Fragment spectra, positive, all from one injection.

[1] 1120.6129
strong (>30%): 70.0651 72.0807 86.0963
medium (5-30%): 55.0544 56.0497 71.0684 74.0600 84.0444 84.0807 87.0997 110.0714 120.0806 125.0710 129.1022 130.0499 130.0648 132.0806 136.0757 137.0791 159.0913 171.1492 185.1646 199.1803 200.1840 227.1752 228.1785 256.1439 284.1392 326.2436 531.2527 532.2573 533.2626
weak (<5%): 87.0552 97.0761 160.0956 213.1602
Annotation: Low-mass fragments fit 86.0963 C5H12N+, 72.0807 C4H10N+, 70.0651 C4H8N+. RT 291 s.

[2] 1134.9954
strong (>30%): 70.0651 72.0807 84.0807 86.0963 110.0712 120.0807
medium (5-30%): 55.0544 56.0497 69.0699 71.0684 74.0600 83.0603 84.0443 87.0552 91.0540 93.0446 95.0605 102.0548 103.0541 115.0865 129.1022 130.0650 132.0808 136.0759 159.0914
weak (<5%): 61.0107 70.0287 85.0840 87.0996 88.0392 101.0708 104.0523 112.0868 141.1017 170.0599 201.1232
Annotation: Low-mass fragments fit 86.0963 C5H12N+, 84.0807 C5H10N+, 70.0651 C4H8N+. RT 291 s.

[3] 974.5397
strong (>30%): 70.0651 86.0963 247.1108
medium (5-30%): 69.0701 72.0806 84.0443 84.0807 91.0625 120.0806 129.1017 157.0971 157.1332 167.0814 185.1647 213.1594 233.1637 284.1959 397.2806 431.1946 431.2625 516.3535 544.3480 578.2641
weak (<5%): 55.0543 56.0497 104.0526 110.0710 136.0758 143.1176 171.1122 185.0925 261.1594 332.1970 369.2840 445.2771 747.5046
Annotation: Low-mass fragments fit 120.0806 C8H10N+, 86.0963 C5H12N+, 70.0651 C4H8N+. RT 295 s.

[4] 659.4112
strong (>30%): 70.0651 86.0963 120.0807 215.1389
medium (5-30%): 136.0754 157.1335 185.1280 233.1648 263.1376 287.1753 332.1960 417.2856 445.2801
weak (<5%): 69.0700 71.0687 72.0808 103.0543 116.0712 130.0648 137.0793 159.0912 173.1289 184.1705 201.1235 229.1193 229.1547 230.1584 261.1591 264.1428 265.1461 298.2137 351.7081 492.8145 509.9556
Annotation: Tentative composition C34H55N6O7+. RT 295 s.

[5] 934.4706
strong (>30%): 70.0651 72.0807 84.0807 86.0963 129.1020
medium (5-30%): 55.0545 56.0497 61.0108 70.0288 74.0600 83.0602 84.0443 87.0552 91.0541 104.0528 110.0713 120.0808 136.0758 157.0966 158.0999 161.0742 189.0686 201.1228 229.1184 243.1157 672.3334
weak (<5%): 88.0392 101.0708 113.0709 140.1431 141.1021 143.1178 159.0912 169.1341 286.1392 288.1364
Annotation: Low-mass fragments fit 86.0963 C5H12N+, 72.0807 C4H10N+, 70.0651 C4H8N+. RT 296 s.

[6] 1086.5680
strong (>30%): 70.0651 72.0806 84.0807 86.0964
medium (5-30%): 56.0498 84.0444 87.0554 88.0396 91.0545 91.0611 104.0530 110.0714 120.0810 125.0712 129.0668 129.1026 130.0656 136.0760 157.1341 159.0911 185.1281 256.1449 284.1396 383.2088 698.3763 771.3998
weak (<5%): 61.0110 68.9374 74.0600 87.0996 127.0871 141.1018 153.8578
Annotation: Low-mass fragments fit 86.0964 C5H12N+, 84.0807 C5H10N+, 70.0651 C4H8N+. RT 298 s.

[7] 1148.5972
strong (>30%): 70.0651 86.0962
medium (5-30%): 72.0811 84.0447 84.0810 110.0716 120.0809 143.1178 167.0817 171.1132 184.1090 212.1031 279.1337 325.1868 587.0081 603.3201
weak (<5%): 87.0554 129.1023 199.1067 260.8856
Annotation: Low-mass fragments fit 120.0809 C8H10N+, 86.0962 C5H12N+, 70.0651 C4H8N+. RT 301 s.

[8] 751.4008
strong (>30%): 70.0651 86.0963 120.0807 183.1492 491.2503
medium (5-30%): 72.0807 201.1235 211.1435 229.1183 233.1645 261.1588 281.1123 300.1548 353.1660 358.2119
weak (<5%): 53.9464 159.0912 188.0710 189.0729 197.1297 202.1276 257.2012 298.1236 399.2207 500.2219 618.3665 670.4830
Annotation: Ion C39H55N6O9+, likely [M+H]+ of C39H54N6O9; structure open. RT 301 s.
Candidates for C39H54N6O9 [M+H]+, with the chance of each: CC(C)CC(NC(=O)C1CCCN1C(=O)C(CC(C)C)NC(=O)C(N)Cc1ccccc1)C(=O)NC(Cc1ccccc1)C(=O)NC(CC(=O)O)C(=O)O (in silico): 0.07; CCC(C)C(NC(=O)C1CCCN1C(=O)C(NC(=O)C(N)Cc1ccccc1)C(C)CC)C(=O)NC(Cc1ccccc1)C(=O)NC(CC(=O)O)C(=O)O (in silico): 0.03; CCC(C)C(NC(=O)C(N)Cc1ccccc1)C(=O)N1CCCC1C(=O)NC(CC(C)C)C(=O)NC(Cc1ccccc1)C(=O)NC(CC(=O)O)C(=O)O (in silico): 0.03; other: 0.87

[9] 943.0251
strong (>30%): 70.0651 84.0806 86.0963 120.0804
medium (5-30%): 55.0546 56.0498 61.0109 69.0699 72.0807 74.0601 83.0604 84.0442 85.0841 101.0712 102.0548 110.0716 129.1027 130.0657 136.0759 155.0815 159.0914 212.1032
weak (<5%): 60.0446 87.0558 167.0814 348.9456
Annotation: Low-mass fragments fit 86.0963 C5H12N+, 84.0806 C5H10N+, 70.0651 C4H8N+. RT 303 s.

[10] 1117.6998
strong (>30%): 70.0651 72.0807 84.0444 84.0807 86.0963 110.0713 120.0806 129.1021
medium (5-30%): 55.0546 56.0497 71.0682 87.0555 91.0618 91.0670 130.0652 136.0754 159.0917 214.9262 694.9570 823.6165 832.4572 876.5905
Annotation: Low-mass fragments fit 86.0963 C5H12N+, 84.0807 C5H10N+, 70.0651 C4H8N+. RT 304 s.

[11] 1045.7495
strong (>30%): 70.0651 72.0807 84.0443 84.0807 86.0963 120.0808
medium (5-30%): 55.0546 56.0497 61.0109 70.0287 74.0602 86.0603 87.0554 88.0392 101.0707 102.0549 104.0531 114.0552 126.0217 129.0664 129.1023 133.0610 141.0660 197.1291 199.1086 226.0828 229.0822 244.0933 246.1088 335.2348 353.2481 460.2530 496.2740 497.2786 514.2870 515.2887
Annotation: Low-mass fragments fit 86.0963 C5H12N+, 84.0443 C4H6NO+, 70.0651 C4H8N+. RT 312 s.

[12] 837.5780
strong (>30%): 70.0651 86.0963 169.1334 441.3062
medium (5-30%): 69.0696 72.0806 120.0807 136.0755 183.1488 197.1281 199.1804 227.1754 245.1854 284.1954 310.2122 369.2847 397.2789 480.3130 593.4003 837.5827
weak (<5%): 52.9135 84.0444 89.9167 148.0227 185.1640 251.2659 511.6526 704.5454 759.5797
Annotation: Low-mass fragments fit 169.1334 C9H17N2O+, 86.0963 C5H12N+, 70.0651 C4H8N+. RT 326 s.

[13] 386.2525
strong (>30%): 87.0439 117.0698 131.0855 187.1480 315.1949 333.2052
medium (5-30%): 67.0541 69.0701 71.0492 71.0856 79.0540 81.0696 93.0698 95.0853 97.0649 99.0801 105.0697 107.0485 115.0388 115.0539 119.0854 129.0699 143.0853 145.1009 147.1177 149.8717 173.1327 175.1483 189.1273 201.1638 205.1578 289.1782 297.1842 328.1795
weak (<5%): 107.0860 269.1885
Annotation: Ion C20H36NO6+, likely [M+NH4]+ of C20H32O6; structure open. RT 327 s.

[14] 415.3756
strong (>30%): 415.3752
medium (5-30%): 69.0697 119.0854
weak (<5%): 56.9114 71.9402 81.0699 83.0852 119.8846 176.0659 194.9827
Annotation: Tentative composition C28H48NO+. What was isolated is the M+1 isotope of that ion. RT 394 s.

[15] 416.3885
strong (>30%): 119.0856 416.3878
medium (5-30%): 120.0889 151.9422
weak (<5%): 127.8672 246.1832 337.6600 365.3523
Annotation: Tentative composition C28H50NO+. RT 395 s.

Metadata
Sample origin: Mus musculus
Instrument: Q Exactive
Run details: genotype: wild type; material: duodenum; extract: 70% methanol
Project: BAAT knockout mouse metabolome
Repository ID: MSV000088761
